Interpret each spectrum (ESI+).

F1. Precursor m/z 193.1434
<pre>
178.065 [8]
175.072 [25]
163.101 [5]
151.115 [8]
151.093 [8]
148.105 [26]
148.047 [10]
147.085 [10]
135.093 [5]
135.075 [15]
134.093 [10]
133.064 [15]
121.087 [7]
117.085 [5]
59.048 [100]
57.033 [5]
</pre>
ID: Tentative composition C9H21O4+. It comes off at 0.1 min.

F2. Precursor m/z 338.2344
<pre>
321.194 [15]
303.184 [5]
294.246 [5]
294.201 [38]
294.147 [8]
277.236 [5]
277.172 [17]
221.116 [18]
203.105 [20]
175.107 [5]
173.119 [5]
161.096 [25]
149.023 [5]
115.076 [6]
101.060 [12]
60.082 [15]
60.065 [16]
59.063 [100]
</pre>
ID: By mass alone: 115.076 C6H11O2+, 101.060 C5H9O2+. It comes off at 0.2 min.

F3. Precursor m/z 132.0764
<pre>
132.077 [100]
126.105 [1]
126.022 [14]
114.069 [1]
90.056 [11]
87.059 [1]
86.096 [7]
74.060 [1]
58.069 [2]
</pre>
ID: The ion is C4H10N3O2+. A better scan would help confirm this. It comes off at 0.4 min.

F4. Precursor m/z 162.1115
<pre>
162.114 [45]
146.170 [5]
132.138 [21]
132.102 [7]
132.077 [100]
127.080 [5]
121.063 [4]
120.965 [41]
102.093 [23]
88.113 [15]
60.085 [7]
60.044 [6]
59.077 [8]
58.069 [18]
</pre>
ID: By mass alone: 60.044 C2H6NO+. It comes off at 0.4 min.

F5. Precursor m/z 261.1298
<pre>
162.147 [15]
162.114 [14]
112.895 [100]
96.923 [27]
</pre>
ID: Reads as inorganic or metal-containing ion. (p = 0.80). It comes off at 0.4 min.

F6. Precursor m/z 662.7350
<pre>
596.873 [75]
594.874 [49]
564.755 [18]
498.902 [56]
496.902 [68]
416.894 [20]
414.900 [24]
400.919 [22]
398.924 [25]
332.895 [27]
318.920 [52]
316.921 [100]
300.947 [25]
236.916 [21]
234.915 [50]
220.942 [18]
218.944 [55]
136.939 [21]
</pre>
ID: Reads as inorganic or metal-containing ion. (p = 0.65). It comes off at 0.4 min.

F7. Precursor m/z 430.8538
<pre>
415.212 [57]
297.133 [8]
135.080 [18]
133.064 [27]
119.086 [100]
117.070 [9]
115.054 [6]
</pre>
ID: By mass alone: 119.086 C9H11+, 117.070 C9H9+, 115.054 C9H7+. It comes off at 0.6 min.

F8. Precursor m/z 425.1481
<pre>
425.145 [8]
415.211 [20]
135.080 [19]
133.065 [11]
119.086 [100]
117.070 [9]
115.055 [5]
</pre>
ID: By mass alone: 119.086 C9H11+, 117.070 C9H9+. It comes off at 0.8 min.

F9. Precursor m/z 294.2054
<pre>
294.209 [30] "C17H28NO3+ (precursor)"
277.180 [28] "C17H25O3+ (NH3 lost)"
277.152 [12]
238.140 [8]
221.117 [100] "C13H17O3+ (C4H11N lost)"
203.108 [38]
193.120 [7]
179.111 [10]
175.130 [8]
175.116 [19]
165.053 [19]
161.095 [77] "C11H13O+"
133.100 [7]
117.093 [7]
87.045 [6] "C4H7O2+"
57.072 [16]
</pre>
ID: Tentative composition C17H28NO3+. A better scan would help confirm this. (p = 0.88). It comes off at 0.9 min.

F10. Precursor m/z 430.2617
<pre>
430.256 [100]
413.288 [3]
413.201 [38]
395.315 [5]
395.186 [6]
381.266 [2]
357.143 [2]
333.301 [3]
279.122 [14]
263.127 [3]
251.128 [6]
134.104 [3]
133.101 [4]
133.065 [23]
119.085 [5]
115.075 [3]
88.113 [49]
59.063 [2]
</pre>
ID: By mass alone: 133.101 C10H13+, 119.085 C9H11+, 88.113 C5H14N+. It comes off at 1.0 min.

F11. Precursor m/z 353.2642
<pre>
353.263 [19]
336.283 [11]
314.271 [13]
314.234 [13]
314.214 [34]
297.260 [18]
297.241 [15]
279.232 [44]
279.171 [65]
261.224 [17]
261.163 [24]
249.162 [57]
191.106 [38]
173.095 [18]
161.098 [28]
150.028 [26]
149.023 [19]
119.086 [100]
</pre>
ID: By mass alone: 119.086 C9H11+. It comes off at 1.3 min.

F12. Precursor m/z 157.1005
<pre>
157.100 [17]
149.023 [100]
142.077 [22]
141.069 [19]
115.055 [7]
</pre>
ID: Tentative composition C12H13+. May be an in-source fragment. Some main peaks are unassigned, so the spectrum may be mixed. It comes off at 1.5 min.

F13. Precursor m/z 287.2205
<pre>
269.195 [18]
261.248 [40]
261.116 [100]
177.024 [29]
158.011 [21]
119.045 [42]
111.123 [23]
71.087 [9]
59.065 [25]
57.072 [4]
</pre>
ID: Tentative composition C16H31O4+. A better scan would help confirm this. Some main peaks are unassigned, so the spectrum may be mixed. It comes off at 1.6 min.

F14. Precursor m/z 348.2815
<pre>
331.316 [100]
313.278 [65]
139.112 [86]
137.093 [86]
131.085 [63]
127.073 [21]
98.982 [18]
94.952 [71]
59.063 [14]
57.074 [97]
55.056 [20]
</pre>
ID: Tentative composition C22H36NO2+. What was isolated is the M+2 isotope of that ion. It comes off at 1.6 min.

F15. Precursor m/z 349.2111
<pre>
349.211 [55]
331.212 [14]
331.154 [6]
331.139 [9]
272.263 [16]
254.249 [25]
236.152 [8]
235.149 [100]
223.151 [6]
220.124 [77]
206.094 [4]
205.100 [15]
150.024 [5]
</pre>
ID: Candidate ion formulas, none certain: C19H29N2O4+ 0.11. It comes off at 1.8 min.

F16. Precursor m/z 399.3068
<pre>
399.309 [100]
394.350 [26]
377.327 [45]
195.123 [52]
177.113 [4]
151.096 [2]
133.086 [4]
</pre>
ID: Tentative composition C21H44NaO5+. A better scan would help confirm this. It comes off at 2.1 min.

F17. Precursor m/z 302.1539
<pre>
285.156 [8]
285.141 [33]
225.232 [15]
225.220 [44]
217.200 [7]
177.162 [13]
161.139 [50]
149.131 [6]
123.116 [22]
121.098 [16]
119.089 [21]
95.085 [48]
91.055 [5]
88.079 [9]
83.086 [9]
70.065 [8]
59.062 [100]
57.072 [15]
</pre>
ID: By mass alone: 123.116 C9H15+, 95.085 C7H11+, 83.086 C6H11+, 70.065 C4H8N+. It comes off at 2.2 min.

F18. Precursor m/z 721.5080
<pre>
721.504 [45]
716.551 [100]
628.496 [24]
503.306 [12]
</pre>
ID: Tentative composition C36H74NaO12+. This ion alone may not settle the call. Some main peaks are unassigned, so the spectrum may be mixed. It comes off at 2.2 min.

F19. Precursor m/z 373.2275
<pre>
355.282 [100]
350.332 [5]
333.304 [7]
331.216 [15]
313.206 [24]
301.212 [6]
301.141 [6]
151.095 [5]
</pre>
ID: Precursor loses C2H2O to 331.216, C2H4O2 to 313.206. It comes off at 2.3 min.

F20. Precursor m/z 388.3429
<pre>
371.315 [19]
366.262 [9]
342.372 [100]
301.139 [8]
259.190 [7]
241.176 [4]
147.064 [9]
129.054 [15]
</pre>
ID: Tentative composition C22H46NO4+. This spectrum alone may not be enough to confirm it. Some main peaks are unassigned, so the spectrum may be mixed. It comes off at 2.4 min.

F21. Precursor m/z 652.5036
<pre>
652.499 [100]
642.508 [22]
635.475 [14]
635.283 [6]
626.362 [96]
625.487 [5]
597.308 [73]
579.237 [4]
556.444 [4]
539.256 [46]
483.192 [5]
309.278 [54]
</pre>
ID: Tentative composition C34H70NO10+. A better scan would help confirm this. Some main peaks are unassigned, so the spectrum may be mixed. It comes off at 2.9 min.

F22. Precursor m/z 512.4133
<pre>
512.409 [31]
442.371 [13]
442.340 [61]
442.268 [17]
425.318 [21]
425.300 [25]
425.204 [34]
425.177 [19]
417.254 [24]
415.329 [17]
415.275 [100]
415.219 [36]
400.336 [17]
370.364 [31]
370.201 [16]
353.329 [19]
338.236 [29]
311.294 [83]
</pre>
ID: Not annotated. It comes off at 2.9 min.

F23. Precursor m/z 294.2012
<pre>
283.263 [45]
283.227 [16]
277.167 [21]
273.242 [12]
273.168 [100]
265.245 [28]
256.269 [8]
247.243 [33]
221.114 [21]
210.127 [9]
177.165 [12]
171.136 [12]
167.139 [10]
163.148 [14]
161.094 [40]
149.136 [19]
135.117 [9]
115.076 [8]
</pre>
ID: By mass alone: 163.148 C12H19+, 135.117 C10H15+, 115.076 C6H11O2+. It comes off at 3.0 min.

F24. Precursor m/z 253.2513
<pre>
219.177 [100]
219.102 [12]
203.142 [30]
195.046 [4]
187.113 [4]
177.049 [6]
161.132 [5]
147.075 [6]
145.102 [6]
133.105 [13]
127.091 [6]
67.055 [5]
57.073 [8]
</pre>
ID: Not annotated. It comes off at 3.2 min.

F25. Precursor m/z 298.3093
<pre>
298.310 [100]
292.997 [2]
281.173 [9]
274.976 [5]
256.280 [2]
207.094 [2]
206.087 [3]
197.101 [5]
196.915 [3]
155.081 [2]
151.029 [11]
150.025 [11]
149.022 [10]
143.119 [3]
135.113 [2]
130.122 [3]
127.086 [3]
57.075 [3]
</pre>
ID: Tentative composition C19H40NO+. A better scan would help confirm this. It comes off at 3.3 min.

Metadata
Organism or sample type: Mus musculus
This injection: genotype: wild type; material: retinal tissue; time: 1 year old
Dataset: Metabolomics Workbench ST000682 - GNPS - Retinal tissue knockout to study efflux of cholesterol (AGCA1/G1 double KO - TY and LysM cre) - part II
